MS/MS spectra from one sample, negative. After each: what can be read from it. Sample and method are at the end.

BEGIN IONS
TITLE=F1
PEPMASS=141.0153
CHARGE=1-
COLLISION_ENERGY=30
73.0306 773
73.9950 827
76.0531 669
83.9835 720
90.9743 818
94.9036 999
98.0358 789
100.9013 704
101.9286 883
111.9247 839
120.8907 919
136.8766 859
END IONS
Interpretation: Likely inorganic or metal-containing ion. Confidence 0.65. tR 419 s.

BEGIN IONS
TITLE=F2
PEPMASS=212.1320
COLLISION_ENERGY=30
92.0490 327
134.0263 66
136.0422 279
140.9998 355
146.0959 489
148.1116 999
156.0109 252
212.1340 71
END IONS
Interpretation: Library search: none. Formula: undetermined. The spectrum may be mixed. tR 427 s.

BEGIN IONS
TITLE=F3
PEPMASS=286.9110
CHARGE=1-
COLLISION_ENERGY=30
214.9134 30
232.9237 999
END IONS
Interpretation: Likely inorganic or metal-containing ion. Confidence 0.65. tR 426 s.

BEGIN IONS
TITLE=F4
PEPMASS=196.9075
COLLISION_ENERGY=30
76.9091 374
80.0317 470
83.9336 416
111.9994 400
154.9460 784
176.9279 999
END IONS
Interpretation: Likely inorganic or metal-containing ion. Confidence 0.65. tR 429 s.

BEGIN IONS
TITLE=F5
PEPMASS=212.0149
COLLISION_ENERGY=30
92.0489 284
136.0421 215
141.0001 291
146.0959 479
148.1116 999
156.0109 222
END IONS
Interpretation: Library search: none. Formula: undetermined. The spectrum may be mixed. tR 425 s.

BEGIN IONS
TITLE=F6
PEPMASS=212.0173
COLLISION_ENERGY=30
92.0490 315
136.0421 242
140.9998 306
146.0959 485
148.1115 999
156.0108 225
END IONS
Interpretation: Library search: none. Formula: undetermined. The spectrum may be mixed. tR 420 s.

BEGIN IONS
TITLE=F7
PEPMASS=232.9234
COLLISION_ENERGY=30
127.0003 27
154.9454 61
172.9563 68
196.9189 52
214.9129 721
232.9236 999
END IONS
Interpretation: Likely inorganic or metal-containing ion. Confidence 0.80. tR 431 s.

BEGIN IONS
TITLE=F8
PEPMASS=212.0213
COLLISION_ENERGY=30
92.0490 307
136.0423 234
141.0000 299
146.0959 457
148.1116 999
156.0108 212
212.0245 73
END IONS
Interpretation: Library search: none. Formula: undetermined. The spectrum may be mixed. tR 423 s.

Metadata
Organism or sample type: Homo sapiens
Mass spectrometer: Thermo Q Exactive Plus Orbitrap
Study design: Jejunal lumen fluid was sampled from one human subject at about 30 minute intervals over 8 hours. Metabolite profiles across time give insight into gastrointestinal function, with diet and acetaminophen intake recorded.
Time: time point 6
Material: jejunum lumen supernatant
Method: CSH, negative mode
This injection: factor: Time point 6
Title: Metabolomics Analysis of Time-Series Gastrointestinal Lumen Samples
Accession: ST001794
